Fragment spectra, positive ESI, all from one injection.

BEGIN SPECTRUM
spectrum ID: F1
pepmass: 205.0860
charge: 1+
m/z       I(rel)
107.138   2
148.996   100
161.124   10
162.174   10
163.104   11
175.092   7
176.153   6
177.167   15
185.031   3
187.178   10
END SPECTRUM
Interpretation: Best ion formula, uncertain: C12H13O3+. A better scan would help confirm this. Much of the strong signal is not assigned to this ion. Retention 298 s.

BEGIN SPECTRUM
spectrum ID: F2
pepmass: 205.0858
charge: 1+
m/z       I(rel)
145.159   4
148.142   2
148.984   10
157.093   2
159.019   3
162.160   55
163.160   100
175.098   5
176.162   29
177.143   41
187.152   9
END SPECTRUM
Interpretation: Best ion formula, uncertain: C12H13O3+. A better scan would help confirm this. Much of the strong signal is not assigned to this ion. Retention 311 s.

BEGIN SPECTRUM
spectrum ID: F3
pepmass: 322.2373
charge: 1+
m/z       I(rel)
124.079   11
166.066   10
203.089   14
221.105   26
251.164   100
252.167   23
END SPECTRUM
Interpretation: Best ion formula, uncertain: C19H32NO3+. Retention 311 s.
Peak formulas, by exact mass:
  m/z 251.164 C15H23O3+ (loss of C4H9N)

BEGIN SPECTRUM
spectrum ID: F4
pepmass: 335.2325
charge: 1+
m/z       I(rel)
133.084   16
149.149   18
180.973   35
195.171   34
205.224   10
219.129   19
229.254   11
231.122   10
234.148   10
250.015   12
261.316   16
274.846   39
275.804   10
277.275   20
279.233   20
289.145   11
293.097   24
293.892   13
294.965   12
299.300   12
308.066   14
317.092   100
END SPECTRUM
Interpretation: Best ion formula, uncertain: C19H31N2O3+. A better scan would help confirm this. Much of the strong signal is not assigned to this ion. Retention 314 s.

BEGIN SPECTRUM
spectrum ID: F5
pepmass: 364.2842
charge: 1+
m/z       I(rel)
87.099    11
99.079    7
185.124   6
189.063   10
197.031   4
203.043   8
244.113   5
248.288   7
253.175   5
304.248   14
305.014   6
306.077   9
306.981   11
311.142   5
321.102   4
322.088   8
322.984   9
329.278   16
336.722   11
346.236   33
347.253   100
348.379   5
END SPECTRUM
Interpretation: Best ion formula, uncertain: C22H38NO3+. Retention 315 s.

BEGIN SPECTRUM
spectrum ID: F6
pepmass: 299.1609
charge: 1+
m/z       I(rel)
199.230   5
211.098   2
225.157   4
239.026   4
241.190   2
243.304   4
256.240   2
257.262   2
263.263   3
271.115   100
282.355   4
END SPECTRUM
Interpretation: Composition C17H24NaO3+; not identified further. Another ion of the same compound would help confirm this. Much of the strong signal is not assigned to this ion. Retention 315 s.

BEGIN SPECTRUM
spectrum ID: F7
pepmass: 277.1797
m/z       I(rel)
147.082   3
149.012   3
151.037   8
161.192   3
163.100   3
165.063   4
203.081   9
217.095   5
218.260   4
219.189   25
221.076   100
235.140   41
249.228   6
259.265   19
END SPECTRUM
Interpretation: Composition C17H25O3+; not identified further. A better scan would help confirm this. Much of the strong signal is not assigned to this ion. Retention 325 s.

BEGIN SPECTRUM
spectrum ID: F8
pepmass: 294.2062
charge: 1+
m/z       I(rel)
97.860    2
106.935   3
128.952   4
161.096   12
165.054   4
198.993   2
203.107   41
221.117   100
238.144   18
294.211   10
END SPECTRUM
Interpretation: Best ion formula, uncertain: C17H28NO3+. Retention 327 s.
Peak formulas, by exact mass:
  m/z 161.096 C11H13O+
  m/z 221.117 C13H17O3+ (loss of C4H11N)
  m/z 238.144 C13H20NO3+ (loss of C4H8)

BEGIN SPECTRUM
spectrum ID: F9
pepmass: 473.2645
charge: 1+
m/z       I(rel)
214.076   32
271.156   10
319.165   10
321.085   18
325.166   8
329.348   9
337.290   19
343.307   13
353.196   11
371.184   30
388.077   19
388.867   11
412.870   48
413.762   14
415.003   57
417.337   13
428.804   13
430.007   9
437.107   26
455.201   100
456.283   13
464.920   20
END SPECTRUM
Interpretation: Best ion formula, uncertain: C26H37N2O6+. A better scan would help confirm this. Much of the strong signal is not assigned to this ion. Retention 329 s.

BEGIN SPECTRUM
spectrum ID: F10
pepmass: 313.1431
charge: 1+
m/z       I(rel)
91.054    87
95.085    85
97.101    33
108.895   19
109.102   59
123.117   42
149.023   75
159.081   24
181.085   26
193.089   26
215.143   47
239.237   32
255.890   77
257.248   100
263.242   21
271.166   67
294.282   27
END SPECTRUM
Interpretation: Best ion formula, uncertain: C19H21O4+. Class: Benzene and substituted derivatives. Retention 340 s.
Peak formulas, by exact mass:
  m/z 91.054 C7H7+
  m/z 95.085 C7H11+
  m/z 97.101 C7H13+
  m/z 109.102 C8H13+
  m/z 123.117 C9H15+
  m/z 149.023 C8H5O3+
  m/z 159.081 C11H11O+
  m/z 215.143 C15H19O+ (loss of C4H2O3)

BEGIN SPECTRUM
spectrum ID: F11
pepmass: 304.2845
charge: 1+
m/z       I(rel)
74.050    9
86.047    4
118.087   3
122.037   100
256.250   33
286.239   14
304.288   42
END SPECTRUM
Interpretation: Best ion formula, uncertain: C17H38NO3+. A better scan would help confirm this. Retention 342 s.

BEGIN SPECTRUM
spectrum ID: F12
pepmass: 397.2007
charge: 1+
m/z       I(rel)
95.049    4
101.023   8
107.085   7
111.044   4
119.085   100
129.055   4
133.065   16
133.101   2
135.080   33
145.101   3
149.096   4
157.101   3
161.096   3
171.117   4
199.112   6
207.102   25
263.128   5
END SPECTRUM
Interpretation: Ion C24H29O5+, likely [M+H]+ of C24H28O5; structure open. Retention 344 s.
Peak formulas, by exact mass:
  m/z 95.049 C6H7O+
  m/z 101.023 C4H5O3+
  m/z 107.085 C8H11+
  m/z 111.044 C6H7O2+
  m/z 119.085 C9H11+
  m/z 133.065 C9H9O+
  m/z 135.080 C9H11O+
  m/z 149.096 C10H13O+
  m/z 171.117 C13H15+
  m/z 199.112 C14H15O+
  m/z 207.102 C12H15O3+
  m/z 263.128 C15H19O4+

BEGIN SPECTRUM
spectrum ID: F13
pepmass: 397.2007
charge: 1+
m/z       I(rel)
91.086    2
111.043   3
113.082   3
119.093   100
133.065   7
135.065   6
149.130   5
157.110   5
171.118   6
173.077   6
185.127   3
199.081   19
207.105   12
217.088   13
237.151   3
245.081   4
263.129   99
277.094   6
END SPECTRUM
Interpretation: Best ion formula, uncertain: C24H29O5+. A better scan would help confirm this. Much of the strong signal is not assigned to this ion. Retention 345 s.

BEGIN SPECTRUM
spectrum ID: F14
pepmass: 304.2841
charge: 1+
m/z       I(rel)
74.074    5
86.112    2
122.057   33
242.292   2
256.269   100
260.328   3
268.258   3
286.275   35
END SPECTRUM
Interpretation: Best ion formula, uncertain: C17H38NO3+. Retention 351 s.

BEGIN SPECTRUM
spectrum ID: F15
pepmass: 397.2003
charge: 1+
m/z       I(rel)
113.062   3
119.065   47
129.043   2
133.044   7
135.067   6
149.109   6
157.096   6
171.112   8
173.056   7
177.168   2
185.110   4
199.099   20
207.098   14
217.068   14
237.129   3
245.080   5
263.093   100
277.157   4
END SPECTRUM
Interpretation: Best ion formula, uncertain: C24H29O5+. A better scan would help confirm this. Retention 352 s.

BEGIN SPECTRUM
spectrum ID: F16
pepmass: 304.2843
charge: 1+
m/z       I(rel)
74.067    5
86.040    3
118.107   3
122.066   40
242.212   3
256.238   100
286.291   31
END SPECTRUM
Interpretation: Best ion formula, uncertain: C17H38NO3+. A better scan would help confirm this. Retention 361 s.

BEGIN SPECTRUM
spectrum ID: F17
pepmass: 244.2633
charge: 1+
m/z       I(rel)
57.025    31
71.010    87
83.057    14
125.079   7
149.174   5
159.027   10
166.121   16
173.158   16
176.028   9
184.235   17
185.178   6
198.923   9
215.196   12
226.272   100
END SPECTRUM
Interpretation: Composition C15H34NO+; not identified further. A better scan would help confirm this. Much of the strong signal is not assigned to this ion. Retention 362 s.

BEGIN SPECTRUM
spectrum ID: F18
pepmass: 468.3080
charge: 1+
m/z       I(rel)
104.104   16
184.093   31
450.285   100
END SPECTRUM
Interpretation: Composition C22H47NO7P+; not identified further. A better scan would help confirm this. Much of the strong signal is not assigned to this ion. Retention 364 s.

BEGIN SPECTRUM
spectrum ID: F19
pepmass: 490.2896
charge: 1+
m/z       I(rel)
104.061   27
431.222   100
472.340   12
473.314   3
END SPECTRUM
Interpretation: Composition C22H46NNaO7P+; not identified further. A better scan would help confirm this. Much of the strong signal is not assigned to this ion. Retention 372 s.

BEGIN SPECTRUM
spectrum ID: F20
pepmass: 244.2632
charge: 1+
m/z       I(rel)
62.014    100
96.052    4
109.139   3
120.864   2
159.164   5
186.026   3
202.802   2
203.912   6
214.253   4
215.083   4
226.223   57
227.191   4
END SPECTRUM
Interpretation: Composition C15H34NO+; not identified further. A better scan would help confirm this. Retention 375 s.

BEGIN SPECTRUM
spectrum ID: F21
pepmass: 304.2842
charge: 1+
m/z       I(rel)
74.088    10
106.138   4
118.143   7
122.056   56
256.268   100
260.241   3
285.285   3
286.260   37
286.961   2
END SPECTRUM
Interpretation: Best ion formula, uncertain: C17H38NO3+. A better scan would help confirm this. Much of the strong signal is not assigned to this ion. Retention 380 s.

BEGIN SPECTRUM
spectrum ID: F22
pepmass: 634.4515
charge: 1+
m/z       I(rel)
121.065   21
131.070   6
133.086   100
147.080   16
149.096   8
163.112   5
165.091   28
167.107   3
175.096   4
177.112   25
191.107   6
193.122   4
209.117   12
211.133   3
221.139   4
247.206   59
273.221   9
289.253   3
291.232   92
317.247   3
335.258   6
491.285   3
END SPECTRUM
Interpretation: Tentatively Nonoxynol-9, CCCCCCCCCc1ccc(OCCOCCOCCOCCOCCOCCOCCOCCOCCO)cc1 (C33H60O10, [M+NH4]+). Class: Phenol ethers. Retention 381 s.
Peak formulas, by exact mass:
  m/z 121.065 C8H9O+
  m/z 131.070 C6H11O3+
  m/z 133.086 C6H13O3+
  m/z 147.080 C10H11O+
  m/z 149.096 C10H13O+
  m/z 163.112 C11H15O+
  m/z 165.091 C10H13O2+
  m/z 177.112 C8H17O4+
  m/z 191.107 C12H15O2+
  m/z 193.122 C12H17O2+
  m/z 209.117 C12H17O3+
  m/z 247.206 C17H27O+
  m/z 273.221 C19H29O+
  m/z 291.232 C19H31O2+
  m/z 335.258 C21H35O3+
Candidates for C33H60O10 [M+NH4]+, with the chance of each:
  Nonoxynol-9, CCCCCCCCCc1ccc(OCCOCCOCCOCCOCCOCCOCCOCCOCCO)cc1 (53%)
  CCC(C)CCC(CC)c1ccc(OCCOCCOCCOCCOCCOCCOCCOCCOCCO)cc1 (7%)
  CCC(C)CC(C)(CC)c1ccc(OCCOCCOCCOCCOCCOCCOCCOCCOCCO)cc1 (6%)
  CCCCCCC(C)(C)c1ccc(OCCOCCOCCOCCOCCOCCOCCOCCOCCO)cc1 (5%)
  not listed (29%)

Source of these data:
Species: Homo sapiens
Material: plasma
Extract: modified Folch chloroform/methanol
Method: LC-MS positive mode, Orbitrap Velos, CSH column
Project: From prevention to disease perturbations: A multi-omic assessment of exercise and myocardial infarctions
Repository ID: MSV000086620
